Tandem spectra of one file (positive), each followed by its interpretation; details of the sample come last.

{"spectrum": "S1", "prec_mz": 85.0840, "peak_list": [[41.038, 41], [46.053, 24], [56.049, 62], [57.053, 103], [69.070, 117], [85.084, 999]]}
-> Composition C5H10N+; not identified further. The selected precursor is its M+1 isotope peak. Eluted at 807 s. CE 50.

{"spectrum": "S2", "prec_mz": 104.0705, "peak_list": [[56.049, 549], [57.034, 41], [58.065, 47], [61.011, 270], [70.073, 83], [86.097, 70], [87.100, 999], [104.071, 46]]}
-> Likely formula C4H9NO2 ([M+H]+, ion C4H10NO2+). Much of the strong signal is not assigned to this ion. The spectrum may be mixed. Eluted at 806 s. CE 50.

{"spectrum": "S3", "prec_mz": 459.2675, "peak_list": [[70.065, 999, "C4H8N+"], [75.985, 260], [84.081, 341, "C5H10N+"], [112.087, 375, "C5H10N3+"], [129.102, 354, "C6H13N2O+"], [143.916, 292], [217.068, 337]]}
-> Composition C18H35N8O6+; not identified further. Likely class: Polypeptides. This scan alone may not settle the call. Confidence 0.97. Eluted at 807 s. CE 50.

{"spectrum": "S4", "charge_state": "1+", "prec_mz": 375.2234, "peak_list": [[72.081, 340, "C4H10N+"], [84.081, 999, "C5H10N+"], [92.922, 44], [107.922, 42], [125.949, 46], [129.102, 916, "C6H13N2O+"], [130.087, 48, "C6H12NO2+"], [276.155, 89, "C11H22N3O5+ (C5H9NO lost)"]]}
-> Likely formula C16H30N4O6 ([M+H]+, ion C16H31N4O6+). Confidence 0.97. Eluted at 809 s. CE 50.
Structure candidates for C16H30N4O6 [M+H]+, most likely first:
Lys-Glu-Val, CC(C)C(NC(=O)C(CCC(=O)O)NC(=O)C(N)CCCCN)C(=O)O 30%
Glu-Lys-Val, CC(C)C(NC(=O)C(CCCCN)NC(=O)C(N)CCC(=O)O)C(=O)O 4%
something else 66%

{"spectrum": "S5", "prec_mz": 439.2182, "peak_list": [[84.045, 343, "C4H6NO+"], [84.081, 645, "C5H10N+"], [130.086, 315, "C6H12NO2+"], [136.076, 999, "C8H10NO+"], [147.113, 244, "C6H15N2O2+"]]}
-> Tentatively Glu-Tyr-Lys, NCCCCC(NC(=O)C(Cc1ccc(O)cc1)NC(=O)C(N)CCC(=O)O)C(=O)O or a related isomer (C20H30N4O7, [M+H]+). Likely class: Polypeptides. Confidence 0.52. Eluted at 806 s. CE 50.
Structure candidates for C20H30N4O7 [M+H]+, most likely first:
Tyr-Glu-Lys, NCCCCC(NC(=O)C(CCC(=O)O)NC(=O)C(N)Cc1ccc(O)cc1)C(=O)O 13%
Glu-Tyr-Lys, NCCCCC(NC(=O)C(Cc1ccc(O)cc1)NC(=O)C(N)CCC(=O)O)C(=O)O 6%
something else 81%

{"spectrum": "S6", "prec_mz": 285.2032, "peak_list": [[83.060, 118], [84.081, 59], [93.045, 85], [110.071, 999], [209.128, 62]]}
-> Formula candidates: C12H25N6O2+, score 0.78. Top candidate: [M+H]+ of C12H24N6O2. Assuming C12H25N6O2+: main product ions: 110.071 C5H8N3+, 93.045 C5H5N2+, 84.081 C5H10N+, 83.060 C4H7N2+. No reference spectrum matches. The spectrum may be mixed. Eluted at 805 s. CE 50.

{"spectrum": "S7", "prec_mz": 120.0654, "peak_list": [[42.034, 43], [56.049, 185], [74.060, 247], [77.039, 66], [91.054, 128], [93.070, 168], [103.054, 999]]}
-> Composition C4H10NO3+; not identified further. The spectrum may be mixed. Eluted at 807 s. CE 50.

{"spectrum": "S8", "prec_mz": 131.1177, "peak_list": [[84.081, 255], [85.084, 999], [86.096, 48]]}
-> Likely formula C6H14N2O ([M+H]+, ion C6H15N2O+). Much of the strong signal is not assigned to this ion. The spectrum may be mixed. Eluted at 806 s. CE 50.

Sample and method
Organism or sample type: Escherichia coli
Instrument: Thermo Orbitrap Exploris 240
Treatment: untreated growth control
Time: 2 h
Strain: clinical isolate
Material: culture supernatant
This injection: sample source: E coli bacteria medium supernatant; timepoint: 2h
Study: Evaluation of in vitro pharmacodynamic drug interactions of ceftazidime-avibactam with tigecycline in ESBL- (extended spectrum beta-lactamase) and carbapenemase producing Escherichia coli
